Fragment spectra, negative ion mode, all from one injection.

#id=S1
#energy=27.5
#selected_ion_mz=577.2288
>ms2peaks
59.0138 (int. 999) <C2H3O2->
71.0138 (int. 45) <C3H3O2->
161.1335 (int. 159) <C12H17->
205.1232 (int. 567) <C13H17O2->
225.1493 (int. 48)
249.1130 (int. 166)
253.0925 (int. 84)
309.1341 (int. 457)
341.2328 (int. 322)
577.2289 (int. 112) <C29H37O12- precursor>
Interpretation: C29H37O12-; most likely C29H38O12 as [M-H]-. No structure assigned. (p = 0.86).

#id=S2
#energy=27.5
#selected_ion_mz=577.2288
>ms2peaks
59.0138 (int. 999) <C2H3O2->
161.1336 (int. 278) <C12H17->
187.1124 (int. 23)
205.1232 (int. 504) <C13H17O2->
249.1130 (int. 89)
309.1339 (int. 25)
367.1754 (int. 71)
517.2073 (int. 40)
577.2280 (int. 45) <C29H37O12- precursor>
Interpretation: C29H37O12-; most likely C29H38O12 as [M-H]-. No structure assigned. (p = 0.90).

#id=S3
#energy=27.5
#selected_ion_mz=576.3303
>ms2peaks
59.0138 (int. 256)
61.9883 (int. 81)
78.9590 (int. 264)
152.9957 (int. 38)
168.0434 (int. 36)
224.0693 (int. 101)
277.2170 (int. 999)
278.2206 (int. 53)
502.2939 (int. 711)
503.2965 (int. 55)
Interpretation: Best ion formula, uncertain: C28H51NO9P-.

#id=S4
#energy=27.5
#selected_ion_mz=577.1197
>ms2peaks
88.9880 (int. 236) <C2HO4->
96.9599 (int. 50)
115.0036 (int. 115) <C4H3O4->
123.0085 (int. 72)
133.0145 (int. 106) <C4H5O5->
135.0449 (int. 52) <C8H7O2->
137.0244 (int. 946) <C7H5O3->
175.0251 (int. 151) <C6H7O6->
295.0457 (int. 999)
296.0493 (int. 50)
Interpretation: Best ion formula, uncertain: C26H25O15-. (p = 0.81).

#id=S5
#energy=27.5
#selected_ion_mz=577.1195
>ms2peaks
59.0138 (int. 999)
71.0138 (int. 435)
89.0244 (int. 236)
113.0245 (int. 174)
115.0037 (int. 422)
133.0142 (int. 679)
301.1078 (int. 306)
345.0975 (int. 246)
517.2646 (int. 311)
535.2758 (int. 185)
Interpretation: Low-mass fragments fit 115.0037 C4H3O4-, 113.0245 C5H5O3-, 89.0244 C3H5O3-, 71.0138 C3H3O2-, 59.0138 C2H3O2-. Possible markers: 113.0245 (hexuronic acid or hexose fragment), 89.0244 (lactate).

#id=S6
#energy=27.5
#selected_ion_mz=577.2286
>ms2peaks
59.0138 (int. 999) <C2H3O2->
161.1335 (int. 199) <C12H17->
205.1232 (int. 464) <C13H17O2->
206.1264 (int. 25)
249.1130 (int. 100)
309.1342 (int. 31)
367.1758 (int. 77)
517.2083 (int. 38)
577.2296 (int. 35) <C29H37O12- precursor>
Interpretation: C29H37O12-; most likely C29H38O12 as [M-H]-. No structure assigned. (p = 0.90).

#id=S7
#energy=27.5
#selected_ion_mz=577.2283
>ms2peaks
59.0138 (int. 999) <C2H3O2->
61.9883 (int. 89)
161.1335 (int. 269) <C12H17->
179.1079 (int. 24)
205.1232 (int. 450) <C13H17O2->
249.1132 (int. 73) <C14H17O4->
309.1338 (int. 24)
367.1760 (int. 74)
517.2087 (int. 42) <C27H33O10- loss of C2H4O2>
577.2280 (int. 41) <C29H37O12- precursor>
Interpretation: C29H37O12-; most likely C29H38O12 as [M-H]-. No structure assigned. (p = 0.90).

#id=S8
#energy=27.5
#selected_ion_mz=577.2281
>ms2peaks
59.0138 (int. 999) <C2H3O2->
61.9883 (int. 28)
147.0452 (int. 30)
161.1335 (int. 214) <C12H17->
205.1232 (int. 549) <C13H17O2->
206.1268 (int. 23)
249.1130 (int. 87)
265.1440 (int. 33)
309.1341 (int. 298)
577.2289 (int. 49) <C29H37O12- precursor>
Interpretation: C29H37O12-; most likely C29H38O12 as [M-H]-. No structure assigned. (p = 0.90).

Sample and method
Species named by the depositors: Bletilla striata
Instrument: Q Exactive
Dataset: Reference metabolome of Bletilla striata, several tissues, redundant spectra removed
